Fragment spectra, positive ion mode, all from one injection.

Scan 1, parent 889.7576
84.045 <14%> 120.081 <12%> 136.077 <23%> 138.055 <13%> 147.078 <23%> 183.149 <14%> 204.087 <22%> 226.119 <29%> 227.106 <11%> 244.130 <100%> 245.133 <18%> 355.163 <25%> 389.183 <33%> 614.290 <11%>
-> By mass alone: 120.081 C8H10N+, 84.045 C4H6NO+. Retention 4.0 min.

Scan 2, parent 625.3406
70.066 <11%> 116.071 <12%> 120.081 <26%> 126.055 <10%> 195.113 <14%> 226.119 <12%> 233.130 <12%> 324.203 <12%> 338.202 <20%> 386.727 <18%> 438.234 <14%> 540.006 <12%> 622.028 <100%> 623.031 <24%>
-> By mass alone: 120.081 C8H10N+, 116.071 C5H10NO2+, 70.066 C4H8N+. Often a marker: 120.081 (phenylalanine immonium); isomers are possible. Retention 4.0 min.

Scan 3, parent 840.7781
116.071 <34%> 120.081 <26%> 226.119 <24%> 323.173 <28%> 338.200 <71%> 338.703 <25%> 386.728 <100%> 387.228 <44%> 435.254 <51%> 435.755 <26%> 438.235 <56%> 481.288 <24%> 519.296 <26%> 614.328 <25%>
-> By mass alone: 120.081 C8H10N+, 116.071 C5H10NO2+. Often a marker: 120.081 (phenylalanine immonium); isomers are possible. Retention 4.0 min.

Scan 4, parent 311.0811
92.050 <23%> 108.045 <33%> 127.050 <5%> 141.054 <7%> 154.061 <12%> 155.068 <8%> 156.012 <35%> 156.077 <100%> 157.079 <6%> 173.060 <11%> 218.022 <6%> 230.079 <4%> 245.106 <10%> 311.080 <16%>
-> [M+H]+ of C12H14N4O4S, probably Sulfadimethoxine, COc1cc(NS(=O)(=O)c2ccc(N)cc2)nc(OC)n1. Retention 4.1 min.
Possible structures for C12H14N4O4S [M+H]+ (probability): Sulfadimethoxine, COc1cc(NS(=O)(=O)c2ccc(N)cc2)nc(OC)n1 (0.79); sulphamoprine, COc1cc(OC)nc(NS(=O)(=O)c2ccc(N)cc2)n1 (0.09); Sulfadoxine, COc1ncnc(NS(=O)(=O)c2ccc(N)cc2)c1OC (0.05); other (0.07)
Assigned peaks: 311.080 precursor; 245.106 C12H13N4O2+ loss of H2O2S; 218.022 C6H8N3O4S+ loss of C6H7N; 156.077 C6H10N3O2+; 156.012 C6H6NO2S+; 154.061 C6H8N3O2+; 127.050 C5H7N2O2+; 108.045 C6H6NO+; 92.050 C6H6N+

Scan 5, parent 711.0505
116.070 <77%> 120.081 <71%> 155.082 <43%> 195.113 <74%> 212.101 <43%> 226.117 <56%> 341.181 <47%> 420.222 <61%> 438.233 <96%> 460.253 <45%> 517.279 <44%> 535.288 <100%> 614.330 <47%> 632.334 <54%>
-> By mass alone: 120.081 C8H10N+, 116.070 C5H10NO2+. Often a marker: 120.081 (phenylalanine immonium); isomers are possible. Retention 4.1 min.

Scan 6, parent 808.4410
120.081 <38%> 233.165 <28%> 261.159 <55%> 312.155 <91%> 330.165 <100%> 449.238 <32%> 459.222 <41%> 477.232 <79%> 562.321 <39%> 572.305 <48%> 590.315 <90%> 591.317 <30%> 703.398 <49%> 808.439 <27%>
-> Likely formula C38H61N7O12 ([M+H]+, ion C38H62N7O12+). Retention 4.2 min.
Assigned peaks: 808.439 precursor; 703.398 C36H55N4O10+; 233.165 C14H21N2O+; 120.081 C8H10N+

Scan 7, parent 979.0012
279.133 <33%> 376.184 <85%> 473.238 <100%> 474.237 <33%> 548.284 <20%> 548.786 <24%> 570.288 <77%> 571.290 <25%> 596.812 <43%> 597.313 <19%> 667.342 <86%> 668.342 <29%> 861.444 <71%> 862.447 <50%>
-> Unassigned. Retention 4.3 min.

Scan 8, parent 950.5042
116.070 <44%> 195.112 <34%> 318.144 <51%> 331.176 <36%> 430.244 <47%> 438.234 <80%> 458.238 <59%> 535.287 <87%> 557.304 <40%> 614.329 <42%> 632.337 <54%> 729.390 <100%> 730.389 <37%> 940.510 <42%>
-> By mass alone: 116.070 C5H10NO2+. Retention 4.3 min.

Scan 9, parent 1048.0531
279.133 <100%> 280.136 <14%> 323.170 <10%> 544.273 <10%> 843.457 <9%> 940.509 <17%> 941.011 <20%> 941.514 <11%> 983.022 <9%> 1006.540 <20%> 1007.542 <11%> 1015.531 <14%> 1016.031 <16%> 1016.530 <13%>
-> Precursor loses CH4O to 1016.031. Retention 4.3 min.

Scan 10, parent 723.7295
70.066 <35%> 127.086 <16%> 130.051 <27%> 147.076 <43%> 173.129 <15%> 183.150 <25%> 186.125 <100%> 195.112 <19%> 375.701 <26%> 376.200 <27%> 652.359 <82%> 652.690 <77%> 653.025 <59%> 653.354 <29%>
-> By mass alone: 147.076 C5H11N2O3+, 70.066 C4H8N+. Often a marker: 70.066 (proline immonium); isomers are possible. Retention 4.4 min.

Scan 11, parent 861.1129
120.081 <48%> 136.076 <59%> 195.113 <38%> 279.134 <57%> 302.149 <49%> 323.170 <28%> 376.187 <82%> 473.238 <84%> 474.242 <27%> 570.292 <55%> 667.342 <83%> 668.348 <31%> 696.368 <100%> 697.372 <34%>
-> By mass alone: 120.081 C8H10N+. Often a marker: 120.081 (phenylalanine immonium); isomers are possible. Retention 4.5 min.

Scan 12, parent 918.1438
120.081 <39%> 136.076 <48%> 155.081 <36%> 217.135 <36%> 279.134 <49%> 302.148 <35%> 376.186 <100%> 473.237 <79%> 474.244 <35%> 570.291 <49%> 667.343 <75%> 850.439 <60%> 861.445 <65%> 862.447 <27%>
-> No confident match or formula. Retention 4.5 min.

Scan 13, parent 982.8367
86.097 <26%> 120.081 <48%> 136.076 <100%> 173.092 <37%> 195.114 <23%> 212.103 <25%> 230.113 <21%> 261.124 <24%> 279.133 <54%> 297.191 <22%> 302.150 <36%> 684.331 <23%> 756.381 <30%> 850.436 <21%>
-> By mass alone: 120.081 C8H10N+, 86.097 C5H12N+. Often a marker: 120.081 (phenylalanine immonium), 86.097 (leucine or isoleucine immonium); isomers are possible. Retention 4.5 min.

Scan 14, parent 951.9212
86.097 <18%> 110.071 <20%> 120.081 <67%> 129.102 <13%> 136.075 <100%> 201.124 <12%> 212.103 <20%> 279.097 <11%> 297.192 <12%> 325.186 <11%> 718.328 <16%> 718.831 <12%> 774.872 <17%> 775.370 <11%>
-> By mass alone: 120.081 C8H10N+, 86.097 C5H12N+. Often a marker: 120.081 (phenylalanine immonium), 86.097 (leucine or isoleucine immonium); isomers are possible. Retention 4.7 min.

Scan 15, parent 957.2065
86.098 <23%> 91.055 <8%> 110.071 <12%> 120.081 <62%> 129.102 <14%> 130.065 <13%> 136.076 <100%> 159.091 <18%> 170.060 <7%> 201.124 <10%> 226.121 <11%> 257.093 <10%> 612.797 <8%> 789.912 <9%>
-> By mass alone: 91.055 C7H7+, 86.098 C5H12N+. Often a marker: 86.098 (leucine or isoleucine immonium); isomers are possible. Retention 5.0 min.

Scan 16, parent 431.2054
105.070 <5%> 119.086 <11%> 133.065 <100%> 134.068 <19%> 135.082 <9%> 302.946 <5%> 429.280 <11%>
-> Likely formula C24H30O7 ([M+H]+, ion C24H31O7+). A better scan would help confirm this. Retention 5.7 min.
Assigned peaks: 135.082 C9H11O+; 133.065 C9H9O+; 119.086 C9H11+; 105.070 C8H9+

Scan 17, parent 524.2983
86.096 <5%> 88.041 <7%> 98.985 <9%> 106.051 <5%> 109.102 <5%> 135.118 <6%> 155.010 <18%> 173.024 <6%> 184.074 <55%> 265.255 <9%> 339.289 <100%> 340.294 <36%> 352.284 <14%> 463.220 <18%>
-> A weak lead: LPS 18:1, C24H46NO9P, [M+H]+. Retention 6.7 min.
Assigned peaks: 352.284 C21H38NO3+; 339.289 C21H39O3+; 265.255 C18H33O+; 184.074 C5H15NO4P+; 155.010 C3H8O5P+; 135.118 C10H15+; 109.102 C8H13+; 106.051 C3H8NO3+; 98.985 H4O4P+; 88.041 C3H6NO2+; 86.096 C5H12N+

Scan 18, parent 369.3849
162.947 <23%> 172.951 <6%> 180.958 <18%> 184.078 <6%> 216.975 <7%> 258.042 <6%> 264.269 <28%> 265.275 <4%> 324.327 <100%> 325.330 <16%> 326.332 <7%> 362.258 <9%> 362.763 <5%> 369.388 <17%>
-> Ion formula probably C23H49N2O+. Retention 7.2 min.
Possible structures for C23H48N2O [M+H]+ (probability): Stearamidopropyl dimethylamine, CCCCCCCCCCCCCCCCCC(=O)NCCCN(C)C (0.30); N-[3-(dimethylamino)propyl]-16-methylheptadecanamide, CC(C)CCCCCCCCCCCCCCC(=O)NCCCN(C)C (0.13); other (0.57)
Assigned peaks: 369.388 precursor; 324.327 C21H42NO+ loss of C2H7N

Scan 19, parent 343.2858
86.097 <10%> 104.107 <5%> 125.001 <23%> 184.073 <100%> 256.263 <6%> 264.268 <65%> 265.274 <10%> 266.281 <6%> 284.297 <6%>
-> By mass alone: 104.107 C5H14NO+, 86.097 C5H12N+. Retention 7.2 min.

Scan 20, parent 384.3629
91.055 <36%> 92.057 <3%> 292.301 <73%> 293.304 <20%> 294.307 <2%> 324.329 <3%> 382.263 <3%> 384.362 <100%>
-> Likely formula C27H46N ([M]+, ion C27H46N+). Retention 7.3 min.
Possible structures for C27H46N [M]+ (probability): CCCCCC=CCC=CCCCCCCCC[N+](C)(C)Cc1ccccc1 (in silico) (0.20); other (0.80)
Assigned peaks: 384.362 precursor; 292.301 C20H38N+ loss of C7H8; 91.055 C7H7+

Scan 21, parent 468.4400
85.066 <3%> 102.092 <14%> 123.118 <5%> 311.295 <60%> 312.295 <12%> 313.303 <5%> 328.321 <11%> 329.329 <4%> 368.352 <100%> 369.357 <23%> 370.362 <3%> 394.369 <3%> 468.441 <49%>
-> [M+H]+ of C29H57NO3; a weak lead is CCCCCCCCCCCCCCCCCC(=O)OCCN1C(C)(C)CC(O)CC1(C)C or something close to it. Retention 7.7 min.
Possible structures for C29H57NO3 [M+H]+ (probability): CCCCCCCCCCCCCCCCCC(=O)OCCN1C(C)(C)CC(O)CC1(C)C (0.63); other (0.37)
Assigned peaks: 468.441 precursor; 368.352 C23H46NO2+; 328.321 C20H42NO2+; 311.295 C20H39O2+; 123.118 C9H15+; 102.092 C5H12NO+

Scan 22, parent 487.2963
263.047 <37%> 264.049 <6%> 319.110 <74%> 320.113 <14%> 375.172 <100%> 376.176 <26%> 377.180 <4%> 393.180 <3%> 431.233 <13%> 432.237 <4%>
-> [M+H]+ of C29H43O4P; best candidate, uncertain: CC(C)(C)c1cc2c(c(C(C)(C)C)c1)OP(=O)(O)Oc1c(cc(C(C)(C)C)cc1C(C)(C)C)C2. Retention 7.7 min.
Possible structures for C29H43O4P [M+H]+ (probability): CC(C)(C)c1cc2c(c(C(C)(C)C)c1)OP(=O)(O)Oc1c(cc(C(C)(C)C)cc1C(C)(C)C)C2 (0.53); CC(C)(C)c1ccc2c(C(C)(C)C)c1Cc1c(C(C)(C)C)ccc(c1C(C)(C)C)OP(=O)(O)O2 (0.04); COP1(=O)Oc2c(cc(C(C)(C)C)cc2C(C)(C)C)-c2cc(C(C)(C)C)cc(C(C)(C)C)c2O1 (0.04); CC(C)(C)c1cc2c(c(C(C)(C)C)c1)Cc1c(cc(C(C)(C)C)cc1C(C)(C)C)OP(=O)(O)O2 (0.04); other (0.35)
Assigned peaks: 431.233 C25H36O4P+ loss of C4H8; 375.172 C21H28O4P+; 319.110 C17H20O4P+; 263.047 C13H12O4P+

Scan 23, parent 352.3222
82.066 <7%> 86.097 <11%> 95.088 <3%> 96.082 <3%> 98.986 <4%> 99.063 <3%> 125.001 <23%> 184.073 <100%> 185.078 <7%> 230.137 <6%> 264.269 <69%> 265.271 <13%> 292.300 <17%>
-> By mass alone: 86.097 C5H12N+, 82.066 C5H8N+. Retention 7.8 min.

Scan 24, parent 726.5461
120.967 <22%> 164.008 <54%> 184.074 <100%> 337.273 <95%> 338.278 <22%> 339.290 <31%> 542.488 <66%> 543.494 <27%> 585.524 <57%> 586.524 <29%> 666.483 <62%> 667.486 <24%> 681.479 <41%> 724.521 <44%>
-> Ion formula probably C41H77NO7P+. A better scan would help confirm this. Retention 8.0 min.
Assigned peaks: 666.483 C38H69NO6P+ loss of C3H8O; 586.524 C38H68NO3+; 585.524 C39H69O3+; 339.290 C21H39O3+; 337.273 C21H37O3+; 184.074 C5H15NO4P+

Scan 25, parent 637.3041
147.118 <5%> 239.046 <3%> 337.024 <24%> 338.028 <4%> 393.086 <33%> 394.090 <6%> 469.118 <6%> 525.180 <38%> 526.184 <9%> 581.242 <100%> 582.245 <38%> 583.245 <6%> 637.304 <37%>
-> Ion formula probably C33H51O8P2+. Retention 8.2 min.
Assigned peaks: 637.304 precursor; 581.242 C29H43O8P2+ loss of C4H8; 525.180 C25H35O8P2+; 469.118 C21H27O8P2+; 393.086 C15H23O8P2+; 147.118 C11H15+

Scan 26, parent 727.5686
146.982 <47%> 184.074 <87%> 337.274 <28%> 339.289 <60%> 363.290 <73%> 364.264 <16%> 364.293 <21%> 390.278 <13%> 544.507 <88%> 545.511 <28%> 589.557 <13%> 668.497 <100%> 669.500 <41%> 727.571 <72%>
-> Likely formula C39H81N2O6P ([M+Na]+, ion C39H81N2NaO6P+). A better scan would help confirm this. Retention 8.7 min.
Assigned peaks: 727.571 precursor; 668.497 C36H72NNaO6P+ loss of C3H9N; 146.982 C2H5NaO4P+

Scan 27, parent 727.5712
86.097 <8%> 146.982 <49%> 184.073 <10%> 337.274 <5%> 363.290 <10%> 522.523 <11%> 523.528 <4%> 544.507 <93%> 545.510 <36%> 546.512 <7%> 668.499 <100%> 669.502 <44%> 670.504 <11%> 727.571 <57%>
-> Likely formula C39H81N2O6P ([M+Na]+, ion C39H81N2NaO6P+). Retention 8.9 min.
Assigned peaks: 727.571 precursor; 668.499 C36H72NNaO6P+ loss of C3H9N; 522.523 C34H68NO2+; 146.982 C2H5NaO4P+; 86.097 C5H12N+

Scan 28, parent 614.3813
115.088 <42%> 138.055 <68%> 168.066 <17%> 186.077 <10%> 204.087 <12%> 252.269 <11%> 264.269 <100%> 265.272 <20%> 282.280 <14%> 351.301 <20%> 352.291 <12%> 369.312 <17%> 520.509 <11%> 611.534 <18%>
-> By mass alone: 115.088 C5H11N2O+. Retention 9.0 min.

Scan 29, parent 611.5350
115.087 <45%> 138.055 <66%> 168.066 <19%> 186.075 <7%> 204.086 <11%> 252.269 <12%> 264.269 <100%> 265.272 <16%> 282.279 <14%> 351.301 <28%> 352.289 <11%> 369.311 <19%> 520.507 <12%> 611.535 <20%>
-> Ion formula probably C36H71N2O5+. Retention 9.0 min.
Possible structures for C36H70N2O5 [M+H]+ (probability): CCCCCCCCCCCCCC(CC(=O)NC(CCCN)C(=O)O)OC(=O)CCCCCCCCCCCC(C)C (in silico) (0.08); CC(C)CCCCCCCCCCCC(=O)OC(CCCCCCCCCCC(C)C)CC(=O)NC(CCCN)C(=O)O (in silico) (0.06); other (0.86)
Assigned peaks: 611.535 precursor; 520.507 C34H66NO2+ loss of C2H5NO3; 369.311 C21H41N2O3+; 352.289 C21H38NO3+; 351.301 C21H39N2O2+; 282.279 C18H36NO+; 264.269 C18H34N+; 252.269 C17H34N+; 204.086 C8H14NO5+; 186.075 C8H12NO4+; 168.066 C8H10NO3+; 138.055 C7H8NO2+; 115.087 C5H11N2O+

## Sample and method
Organism: Homo sapiens
Mass spectrometer: maXis
Extract: methanol
Time: time point 7
Material: saliva
Study: SEED - Saliva Metabolomics
MassIVE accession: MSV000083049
